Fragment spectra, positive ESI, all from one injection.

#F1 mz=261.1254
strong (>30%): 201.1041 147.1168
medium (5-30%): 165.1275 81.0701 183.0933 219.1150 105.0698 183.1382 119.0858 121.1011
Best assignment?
Mass differences fit C2H2O to 219.1150, C2H4O2 to 201.1041. Small ions: 165.1275 C11H17O+, 147.1168 C11H15+, 119.0858 C9H11+, 105.0698 C8H9+, 81.0701 C6H9+. Tentative formulas, best first: C12H22O4P+ 0.33; C14H22KO2+ 0.10. Elutes at 459 s.

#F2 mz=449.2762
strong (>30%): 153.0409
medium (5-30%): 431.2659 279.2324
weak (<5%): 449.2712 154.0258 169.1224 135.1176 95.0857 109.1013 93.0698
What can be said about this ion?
Mass differences fit H2O to 431.2659. Tentative formulas, best first: C23H37N4O5+ 0.82. If right, neutral C23H36N4O5, [M+H]+. If C23H37N4O5+: fragments: 431.2659 C23H35N4O4+, 279.2324 C18H31O2+, 154.0258 C5H4N3O3+, 153.0409 C5H5N4O2+. Elutes at 514 s.

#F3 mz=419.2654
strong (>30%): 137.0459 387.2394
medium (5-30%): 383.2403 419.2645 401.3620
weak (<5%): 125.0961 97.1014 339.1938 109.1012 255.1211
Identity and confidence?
Likely formula C22H34N4O4 ([M+H]+, ion C22H35N4O4+). Elutes at 522 s.
Annotated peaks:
  125.0961: C8H13O+
  137.0459: C5H5N4O+
  387.2394: C21H31N4O3+ (loss of CH4O)
  419.2645: C22H35N4O4+ (precursor)

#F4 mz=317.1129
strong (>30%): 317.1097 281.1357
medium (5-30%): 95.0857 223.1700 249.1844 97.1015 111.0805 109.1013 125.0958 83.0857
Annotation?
Mass differences fit HCl to 281.1357. Small ions: 125.0958 C8H13O+, 111.0805 C7H11O+, 109.1013 C8H13+, 97.1015 C7H13+, 95.0857 C7H11+, 83.0857 C6H11+. Elutes at 522 s.

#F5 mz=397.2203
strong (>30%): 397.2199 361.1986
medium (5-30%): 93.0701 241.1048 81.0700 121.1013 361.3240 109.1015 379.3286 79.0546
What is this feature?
Mass differences fit 2 H2O to 361.1986. Small ions: 109.1015 C8H13+, 93.0701 C7H9+, 81.0700 C6H9+, 79.0546 C6H7+. Tentative formulas, best first: C19H34NaO7+ 0.10. Elutes at 538 s.

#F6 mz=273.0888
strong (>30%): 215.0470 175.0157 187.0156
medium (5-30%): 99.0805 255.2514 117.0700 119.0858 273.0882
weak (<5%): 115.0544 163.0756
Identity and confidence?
Ion formula probably C12H18O5P+. Elutes at 442 s.
Annotated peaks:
  99.0805: C6H11O+
  115.0544: C9H7+
  117.0700: C9H9+
  119.0858: C9H11+
  163.0756: C10H11O2+
  175.0157: C6H8O4P+ (loss of C6H10O)
  187.0156: C7H8O4P+ (loss of C5H10O)
  215.0470: C9H12O4P+ (loss of C3H6O)
  273.0882: C12H18O5P+ (precursor)

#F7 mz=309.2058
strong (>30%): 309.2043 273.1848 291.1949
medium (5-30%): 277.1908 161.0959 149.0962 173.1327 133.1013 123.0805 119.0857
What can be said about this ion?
Mass differences fit H2O to 291.1949, 2 H2O to 273.1848. Small ions: 173.1327 C13H17+, 161.0959 C11H13O+, 149.0962 C10H13O+, 133.1013 C10H13+, 123.0805 C8H11O+, 119.0857 C9H11+. Elutes at 465 s.

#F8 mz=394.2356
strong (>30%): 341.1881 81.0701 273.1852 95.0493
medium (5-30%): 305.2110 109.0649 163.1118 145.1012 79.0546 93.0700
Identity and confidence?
Ion formula probably C19H37ClNO5+. Elutes at 524 s.
Annotated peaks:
  79.0546: C6H7+
  81.0701: C6H9+
  93.0700: C7H9+
  95.0493: C6H7O+
  109.0649: C7H9O+
  145.1012: C11H13+
  163.1118: C11H15O+
  341.1881: C19H30ClO3+ (loss of 2 H2O + NH3)

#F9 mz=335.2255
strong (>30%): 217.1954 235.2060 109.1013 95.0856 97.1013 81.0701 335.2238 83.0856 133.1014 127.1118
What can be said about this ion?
Tentative formulas, best first: C17H35O4S+ 0.81. If right, neutral C17H34O4S, [M+H]+. If C17H35O4S+: main product ions: 235.2060 C16H27O+, 217.1954 C16H25+, 133.1014 C10H13+, 127.1118 C8H15O+, 109.1013 C8H13+, 97.1013 C7H13+, 95.0856 C7H11+, 83.0856 C6H11+, 81.0701 C6H9+. Elutes at 482 s.

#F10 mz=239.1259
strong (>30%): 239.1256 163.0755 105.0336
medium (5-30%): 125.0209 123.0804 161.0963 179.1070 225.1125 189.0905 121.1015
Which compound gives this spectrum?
Small ions: 123.0804 C8H11O+. Elutes at 441 s.

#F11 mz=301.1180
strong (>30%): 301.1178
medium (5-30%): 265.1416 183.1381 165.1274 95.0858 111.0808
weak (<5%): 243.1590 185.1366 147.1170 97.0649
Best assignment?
Likely formula C13H23ClO4 ([M+Na]+, ion C13H23ClNaO4+). A better scan would help confirm this. Elutes at 454 s.
Annotated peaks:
  95.0858: C7H11+
  97.0649: C6H9O+
  111.0808: C7H11O+
  147.1170: C11H15+
  165.1274: C11H17O+
  183.1381: C11H19O2+
  243.1590: C13H23O4+ (loss of ClNa)
  265.1416: C13H22NaO4+ (loss of HCl)
  301.1178: C13H23ClNaO4+ (precursor)

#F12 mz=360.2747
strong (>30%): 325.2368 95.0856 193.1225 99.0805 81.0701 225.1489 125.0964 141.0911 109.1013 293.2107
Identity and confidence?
Ion formula probably C19H38NO5+. Elutes at 547 s.
Annotated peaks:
  81.0701: C6H9+
  95.0856: C7H11+
  99.0805: C6H11O+
  109.1013: C8H13+
  125.0964: C8H13O+
  141.0911: C8H13O2+
  193.1225: C12H17O2+
  293.2107: C18H29O3+ (loss of CH9NO2)
  325.2368: C19H33O4+ (loss of H2O + NH3)

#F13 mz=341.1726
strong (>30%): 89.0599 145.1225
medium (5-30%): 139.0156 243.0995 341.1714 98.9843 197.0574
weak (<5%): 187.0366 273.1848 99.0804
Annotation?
Ion formula probably C14H30O7P+. Elutes at 450 s.
Annotated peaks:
  89.0599: C4H9O2+
  98.9843: H4O4P+
  99.0804: C6H11O+
  139.0156: C3H8O4P+
  145.1225: C8H17O2+
  187.0366: C4H12O6P+
  197.0574: C6H14O5P+
  243.0995: C8H20O6P+ (loss of C6H10O)
  341.1714: C14H30O7P+ (precursor)

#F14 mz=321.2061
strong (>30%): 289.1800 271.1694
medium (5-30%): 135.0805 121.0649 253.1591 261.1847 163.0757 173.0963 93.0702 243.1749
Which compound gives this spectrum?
Likely formula C19H28O4 ([M+H]+, ion C19H29O4+). Elutes at 492 s.
Annotated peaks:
  93.0702: C7H9+
  121.0649: C8H9O+
  135.0805: C9H11O+
  163.0757: C10H11O2+
  173.0963: C12H13O+
  243.1749: C17H23O+ (loss of C2H6O3)
  253.1591: C18H21O+ (loss of CH8O3)
  261.1847: C17H25O2+ (loss of C2H4O2)
  271.1694: C18H23O2+ (loss of CH6O2)
  289.1800: C18H25O3+ (loss of CH4O)

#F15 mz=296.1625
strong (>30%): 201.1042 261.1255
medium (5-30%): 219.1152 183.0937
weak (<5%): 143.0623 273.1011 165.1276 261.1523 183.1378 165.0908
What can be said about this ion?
Likely formula C13H23ClO4 ([M+NH4]+, ion C13H27ClNO4+). This ion alone may not settle the call. Elutes at 465 s.
Annotated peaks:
  143.0623: C8H12Cl+
  183.0937: C11H16Cl+
  201.1042: C11H18ClO+ (loss of C2H9NO3)
  219.1152: C11H20ClO2+ (loss of C2H7NO2)
  261.1255: C13H22ClO3+ (loss of H2O + NH3)

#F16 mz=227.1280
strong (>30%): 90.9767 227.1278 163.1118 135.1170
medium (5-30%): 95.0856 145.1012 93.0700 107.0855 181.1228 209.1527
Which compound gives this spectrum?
Likely formula C12H18O4 ([M+H]+, ion C12H19O4+). Elutes at 495 s.
Annotated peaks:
  93.0700: C7H9+
  95.0856: C7H11+
  107.0855: C8H11+
  135.1170: C10H15+ (loss of C2H4O4)
  145.1012: C11H13+ (loss of CH6O4)
  163.1118: C11H15O+ (loss of CH2O2 + H2O)
  181.1228: C11H17O2+ (loss of CH2O2)
  227.1278: C12H19O4+ (precursor)

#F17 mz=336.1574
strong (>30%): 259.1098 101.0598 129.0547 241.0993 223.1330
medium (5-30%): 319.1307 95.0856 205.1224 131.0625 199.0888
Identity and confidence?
Likely formula C15H23ClO5 ([M+NH4]+, ion C15H27ClNO5+). Elutes at 486 s.
Annotated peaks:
  95.0856: C7H11+
  101.0598: C5H9O2+
  129.0547: C6H9O3+
  131.0625: C7H12Cl+
  199.0888: C11H16ClO+
  205.1224: C13H17O2+
  223.1330: C13H19O3+
  241.0993: C13H18ClO2+ (loss of C2H9NO3)
  259.1098: C13H20ClO3+ (loss of C2H7NO2)
  319.1307: C15H24ClO5+ (loss of NH3)

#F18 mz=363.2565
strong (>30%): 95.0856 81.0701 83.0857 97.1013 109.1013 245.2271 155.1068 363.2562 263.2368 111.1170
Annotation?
Small ions: 155.1068 C9H15O2+, 111.1170 C8H15+, 109.1013 C8H13+, 97.1013 C7H13+, 95.0856 C7H11+, 83.0857 C6H11+, 81.0701 C6H9+. Tentative formulas, best first: C19H39O4S+ 0.48. Elutes at 542 s.

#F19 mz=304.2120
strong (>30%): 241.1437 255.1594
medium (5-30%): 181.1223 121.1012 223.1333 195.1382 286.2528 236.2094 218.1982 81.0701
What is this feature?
Likely formula C15H26O5 ([M+NH4]+, ion C15H30NO5+). Elutes at 538 s.
Annotated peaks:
  81.0701: C6H9+
  195.1382: C12H19O2+
  223.1333: C13H19O3+ (loss of C2H11NO2)
  241.1437: C13H21O4+ (loss of C2H9NO)
  255.1594: C14H23O4+ (loss of CH7NO)

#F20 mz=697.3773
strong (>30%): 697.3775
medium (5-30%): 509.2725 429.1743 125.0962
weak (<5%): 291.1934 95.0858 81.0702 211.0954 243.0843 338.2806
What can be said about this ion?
Likely formula C34H58O13 ([M+Na]+, ion C34H58NaO13+). Elutes at 546 s.
Annotated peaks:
  81.0702: C6H9+
  95.0858: C7H11+
  125.0962: C8H13O+
  243.0843: C9H16NaO6+
  291.1934: C16H28NaO3+
  429.1743: C18H30NaO10+
  509.2725: C25H42NaO9+
  697.3775: C34H58NaO13+ (precursor)

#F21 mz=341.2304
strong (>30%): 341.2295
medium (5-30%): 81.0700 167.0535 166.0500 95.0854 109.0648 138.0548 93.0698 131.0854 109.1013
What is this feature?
Small ions: 138.0548 C7H8NO2+, 131.0854 C10H11+, 109.1013 C8H13+, 109.0648 C7H9O+, 95.0854 C7H11+, 93.0698 C7H9+, 81.0700 C6H9+. Elutes at 518 s.

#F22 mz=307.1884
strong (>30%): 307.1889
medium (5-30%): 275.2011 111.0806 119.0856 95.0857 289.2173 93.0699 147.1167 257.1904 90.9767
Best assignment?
Likely formula C16H28O4 ([M+Na]+, ion C16H28NaO4+). This ion alone may not settle the call. Elutes at 539 s.
Annotated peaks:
  93.0699: C7H9+
  95.0857: C7H11+
  111.0806: C7H11O+
  119.0856: C9H11+
  147.1167: C11H15+
  307.1889: C16H28NaO4+ (precursor)

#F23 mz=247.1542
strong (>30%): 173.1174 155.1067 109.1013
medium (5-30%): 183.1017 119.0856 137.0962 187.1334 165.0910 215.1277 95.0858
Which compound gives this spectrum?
Tentatively dimethyl 2-hydroxydecanedioate, COC(=O)CCCCCCCC(O)C(=O)OC or a related isomer (C12H22O5, [M+H]+). Elutes at 447 s.
Annotated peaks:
  95.0858: C7H11+
  109.1013: C8H13+
  119.0856: C9H11+
  137.0962: C9H13O+
  155.1067: C9H15O2+ (loss of C3H8O3)
  165.0910: C10H13O2+ (loss of C2H10O3)
  173.1174: C9H17O3+ (loss of C3H6O2)
  183.1017: C10H15O3+ (loss of C2H8O2)
  187.1334: C10H19O3+ (loss of C2H4O2)
  215.1277: C11H19O4+ (loss of CH4O)
Chance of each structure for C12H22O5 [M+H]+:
  0.35 dimethyl 2-hydroxydecanedioate, COC(=O)CCCCCCCC(O)C(=O)OC
  0.65 not listed

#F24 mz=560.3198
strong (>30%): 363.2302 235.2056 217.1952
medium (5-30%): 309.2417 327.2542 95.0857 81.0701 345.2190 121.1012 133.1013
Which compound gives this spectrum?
Small ions: 133.1013 C10H13+, 95.0857 C7H11+, 81.0701 C6H9+. Tentative formulas, best first: C29H47NNaO8+ 0.23. Elutes at 511 s.

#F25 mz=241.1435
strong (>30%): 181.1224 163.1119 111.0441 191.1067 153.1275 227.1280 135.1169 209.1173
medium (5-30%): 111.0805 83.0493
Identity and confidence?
Likely formula C13H20O4 ([M+H]+, ion C13H21O4+). Elutes at 517 s.
Annotated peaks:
  83.0493: C5H7O+
  111.0441: C6H7O2+
  111.0805: C7H11O+
  135.1169: C10H15+
  153.1275: C10H17O+ (loss of C3H4O3)
  163.1119: C11H15O+ (loss of C2H6O3)
  181.1224: C11H17O2+ (loss of C2H4O2)
  191.1067: C12H15O2+ (loss of CH6O2)
  209.1173: C12H17O3+ (loss of CH4O)
  227.1280: C12H19O4+ (loss of CH2)
Chance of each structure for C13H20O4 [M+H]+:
  0.09 methyl 7-(3-hydroxy-5-oxocyclopenten-1-yl)heptanoate, COC(=O)CCCCCCC1=CC(O)CC1=O
  0.09 methyl 7-(2,5-dioxocyclopentyl)heptanoate, COC(=O)CCCCCCC1C(=O)CCC1=O
  0.04 methyl 7-(2-methyl-5-oxo-2H-furan-4-yl)heptanoate, COC(=O)CCCCCCC1=CC(C)OC1=O
  0.04 methyl 7-(4-hydroxy-5-oxocyclopenten-1-yl)heptanoate, COC(=O)CCCCCCC1=CCC(O)C1=O
  0.74 not listed

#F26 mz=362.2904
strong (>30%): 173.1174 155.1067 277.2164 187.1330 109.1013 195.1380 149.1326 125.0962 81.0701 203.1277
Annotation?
Likely formula C19H36O5 ([M+NH4]+, ion C19H40NO5+). Likely class: Fatty Acyls. Elutes at 503 s.
Annotated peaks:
  81.0701: C6H9+
  109.1013: C8H13+
  125.0962: C8H13O+
  149.1326: C11H17+
  155.1067: C9H15O2+
  173.1174: C9H17O3+
  187.1330: C10H19O3+
  195.1380: C12H19O2+
  203.1277: C10H19O4+
  277.2164: C18H29O2+ (loss of CH11NO3)

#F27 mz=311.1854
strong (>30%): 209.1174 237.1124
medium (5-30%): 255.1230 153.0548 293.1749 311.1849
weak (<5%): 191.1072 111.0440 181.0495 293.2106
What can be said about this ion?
Likely formula C17H26O5 ([M+H]+, ion C17H27O5+). Elutes at 520 s.
Annotated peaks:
  111.0440: C6H7O2+
  153.0548: C8H9O3+
  181.0495: C9H9O4+
  191.1072: C12H15O2+
  209.1174: C12H17O3+
  237.1124: C13H17O4+ (loss of C4H10O)
  255.1230: C13H19O5+ (loss of C4H8)
  293.1749: C17H25O4+ (loss of H2O)
  311.1849: C17H27O5+ (precursor)

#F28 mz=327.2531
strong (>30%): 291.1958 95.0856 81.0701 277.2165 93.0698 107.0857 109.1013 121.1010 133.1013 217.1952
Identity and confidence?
Likely formula C19H34O4 ([M+H]+, ion C19H35O4+). Likely class: Fatty Acyls. Elutes at 535 s.
Annotated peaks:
  81.0701: C6H9+
  93.0698: C7H9+
  95.0856: C7H11+
  107.0857: C8H11+
  109.1013: C8H13+
  133.1013: C10H13+
  217.1952: C16H25+
  277.2165: C18H29O2+ (loss of CH6O2)

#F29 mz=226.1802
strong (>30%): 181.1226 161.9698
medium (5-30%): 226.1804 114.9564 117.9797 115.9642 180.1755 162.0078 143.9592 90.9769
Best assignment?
Ion formula probably C13H24NO2+. This ion alone may not settle the call. Elutes at 459 s.

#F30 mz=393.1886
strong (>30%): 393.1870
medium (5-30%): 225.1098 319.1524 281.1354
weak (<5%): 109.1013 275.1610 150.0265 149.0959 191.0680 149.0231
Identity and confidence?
Ion formula probably C19H30NaO7+. Elutes at 521 s.
Annotated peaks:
  109.1013: C8H13+
  149.0231: C8H5O3+
  149.0959: C10H13O+
  191.0680: C9H12NaO3+
  225.1098: C10H18NaO4+
  281.1354: C13H22NaO5+
  319.1524: C16H24NaO5+ (loss of C3H6O2)
  393.1870: C19H30NaO7+ (precursor)

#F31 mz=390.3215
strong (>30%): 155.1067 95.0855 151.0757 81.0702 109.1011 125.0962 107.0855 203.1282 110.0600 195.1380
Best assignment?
Ion formula probably C21H44NO5+. Elutes at 534 s.
Annotated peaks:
  81.0702: C6H9+
  95.0855: C7H11+
  107.0855: C8H11+
  109.1011: C8H13+
  110.0600: C6H8NO+
  125.0962: C8H13O+
  151.0757: C9H11O2+
  155.1067: C9H15O2+
  195.1380: C12H19O2+
  203.1282: C10H19O4+

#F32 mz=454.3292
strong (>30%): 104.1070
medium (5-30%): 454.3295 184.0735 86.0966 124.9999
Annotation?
Likely the lipid LPC O-14:0 (C22H48NO6P, [M+H]+). Elutes at 542 s.
Annotated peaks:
  86.0966: C5H12N+
  104.1070: C5H14NO+
  124.9999: C2H6O4P+
  184.0735: C5H15NO4P+
  454.3295: C22H49NO6P+ (precursor)

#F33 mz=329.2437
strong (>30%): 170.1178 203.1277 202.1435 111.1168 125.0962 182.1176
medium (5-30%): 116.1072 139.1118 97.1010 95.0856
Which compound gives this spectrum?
Tentative formulas, best first: C17H33N2O4+ 0.73. If right, neutral C17H32N2O4, [M+H]+. If C17H33N2O4+: assigned ions: 203.1277 C10H19O4+, 202.1435 C10H20NO3+, 182.1176 C10H16NO2+, 170.1178 C9H16NO2+, 139.1118 C9H15O+, 125.0962 C8H13O+, 116.1072 C6H14NO+, 111.1168 C8H15+, 97.1010 C7H13+, 95.0856 C7H11+. Elutes at 477 s.

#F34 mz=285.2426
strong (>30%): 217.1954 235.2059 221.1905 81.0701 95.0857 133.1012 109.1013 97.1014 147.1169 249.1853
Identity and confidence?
The ion is C17H33O3+. Elutes at 538 s.
Annotated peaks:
  81.0701: C6H9+
  95.0857: C7H11+
  97.1014: C7H13+
  109.1013: C8H13+
  133.1012: C10H13+
  147.1169: C11H15+
  217.1954: C16H25+ (loss of CH8O3)
  221.1905: C15H25O+ (loss of C2H8O2)
  235.2059: C16H27O+ (loss of CH6O2)

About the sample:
Acquired on: Q Exactive
Preparation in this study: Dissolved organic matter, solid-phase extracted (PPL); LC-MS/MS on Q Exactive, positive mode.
Material: dissolved organic matter
Method: Q Exactive, positive mode, MS2
Study: DOM Interlab-LCMS Lab1
MassIVE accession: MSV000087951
